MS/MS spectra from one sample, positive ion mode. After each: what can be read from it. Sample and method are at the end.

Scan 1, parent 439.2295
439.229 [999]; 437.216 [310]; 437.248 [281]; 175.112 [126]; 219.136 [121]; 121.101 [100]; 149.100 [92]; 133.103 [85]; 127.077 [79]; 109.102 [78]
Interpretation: Tentative composition C21H36NaO8+. It comes off at 3.7 min.

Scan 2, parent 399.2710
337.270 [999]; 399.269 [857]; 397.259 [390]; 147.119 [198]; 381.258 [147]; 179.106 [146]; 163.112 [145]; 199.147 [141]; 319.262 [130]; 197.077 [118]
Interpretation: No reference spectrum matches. No confident formula. Low-mass fragments fit 163.112 C11H15O+. It comes off at 3.6 min.

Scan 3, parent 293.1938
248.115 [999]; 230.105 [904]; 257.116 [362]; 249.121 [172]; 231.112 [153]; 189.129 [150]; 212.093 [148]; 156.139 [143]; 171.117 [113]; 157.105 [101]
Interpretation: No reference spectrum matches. No confident formula. It comes off at 3.5 min.

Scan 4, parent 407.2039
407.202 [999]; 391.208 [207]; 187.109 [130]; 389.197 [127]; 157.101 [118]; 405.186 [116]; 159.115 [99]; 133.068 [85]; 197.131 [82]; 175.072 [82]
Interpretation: Tentative composition C20H32NaO7+. It comes off at 3.4 min.

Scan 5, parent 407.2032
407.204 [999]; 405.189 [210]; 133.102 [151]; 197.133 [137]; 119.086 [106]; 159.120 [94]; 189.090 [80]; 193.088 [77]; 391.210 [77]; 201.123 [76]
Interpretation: Tentative composition C20H32NaO7+. It comes off at 3.7 min.

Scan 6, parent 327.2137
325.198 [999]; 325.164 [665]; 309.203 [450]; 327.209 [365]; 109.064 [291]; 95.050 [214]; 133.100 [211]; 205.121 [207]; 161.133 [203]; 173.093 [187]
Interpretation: Tentative composition C16H32NaO5+. It comes off at 3.4 min.

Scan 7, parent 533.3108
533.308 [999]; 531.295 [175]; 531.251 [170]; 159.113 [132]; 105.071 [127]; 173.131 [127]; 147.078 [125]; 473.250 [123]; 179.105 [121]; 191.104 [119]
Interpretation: Ion formula C30H45O8+; adduct and structure open. A better scan would help confirm this. It comes off at 3.7 min.

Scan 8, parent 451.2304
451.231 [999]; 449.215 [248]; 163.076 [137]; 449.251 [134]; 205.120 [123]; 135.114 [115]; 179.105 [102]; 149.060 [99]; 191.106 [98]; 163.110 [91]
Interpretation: Ion formula C22H36NaO8+; adduct and structure open. A better scan would help confirm this. It comes off at 3.8 min.

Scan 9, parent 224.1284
224.128 [999] = precursor; 195.088 [436] = C10H13NO3+•; 150.091 [215] = C9H12NO+ (C3H6O2 lost); 194.081 [188] = C10H12NO3+ (C2H6 lost); 152.108 [150] = C9H14NO+ (C3H4O2 lost); 196.097 [75] = C10H14NO3+ (C2H4 lost); 109.064 [66] = C7H9O+; 151.102 [41]; 109.098 [34]; 164.109 [31]
Interpretation: Tentative composition C12H18NO3+. (p = 0.81). It comes off at 3.6 min.

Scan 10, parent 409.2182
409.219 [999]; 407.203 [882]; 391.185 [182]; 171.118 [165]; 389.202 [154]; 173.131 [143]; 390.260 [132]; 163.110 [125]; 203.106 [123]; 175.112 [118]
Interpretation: Tentative composition C20H34NaO7+. A better scan would help confirm this. It comes off at 3.7 min.

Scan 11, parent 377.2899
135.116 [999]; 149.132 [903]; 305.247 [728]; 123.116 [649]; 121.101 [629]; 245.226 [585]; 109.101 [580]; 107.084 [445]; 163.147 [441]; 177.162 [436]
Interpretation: Tentative composition C20H41O6+. This ion alone may not settle the call. It comes off at 3.6 min.

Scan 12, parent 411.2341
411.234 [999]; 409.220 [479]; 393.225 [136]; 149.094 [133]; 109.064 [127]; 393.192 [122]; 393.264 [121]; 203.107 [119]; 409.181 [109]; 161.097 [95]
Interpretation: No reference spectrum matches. No confident formula. It comes off at 3.6 min.

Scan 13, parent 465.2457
465.243 [999] = precursor; 463.222 [313]; 171.115 [253]; 157.099 [250]; 133.101 [198] = C10H13+; 187.106 [171]; 111.082 [161]; 121.066 [160]; 447.238 [154]; 220.133 [145]
Interpretation: Tentative composition C23H38NaO8+. (p = 0.82). It comes off at 3.7 min.

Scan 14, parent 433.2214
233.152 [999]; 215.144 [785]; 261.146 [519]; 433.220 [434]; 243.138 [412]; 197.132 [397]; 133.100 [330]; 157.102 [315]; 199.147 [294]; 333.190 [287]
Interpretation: Ion formula C24H33O7+; adduct and structure open. It comes off at 3.6 min.

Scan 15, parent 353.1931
291.193 [999] = C16H28NaO3+ (CH2O3 lost); 353.194 [595] = precursor; 351.176 [215]; 292.195 [150]; 351.216 [84]; 177.090 [83] = C11H13O2+; 335.142 [75]; 335.184 [71] = C17H28NaO5+ (H2O lost); 351.139 [69]; 121.099 [67]
Interpretation: Tentative composition C17H30NaO6+. (p = 0.84). It comes off at 3.4 min.

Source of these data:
Organism: Atta texana
Mass spectrometer: maXis
Study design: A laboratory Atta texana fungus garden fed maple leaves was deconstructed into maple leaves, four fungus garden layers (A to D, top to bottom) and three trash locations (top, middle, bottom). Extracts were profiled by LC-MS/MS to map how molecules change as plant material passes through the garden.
Sample: extract: dichloromethane-methanol (2:1); method: C18 reversed phase LC, maXis Q-TOF, ESI positive; setting: fungus garden layer B; material: fungus garden
Title: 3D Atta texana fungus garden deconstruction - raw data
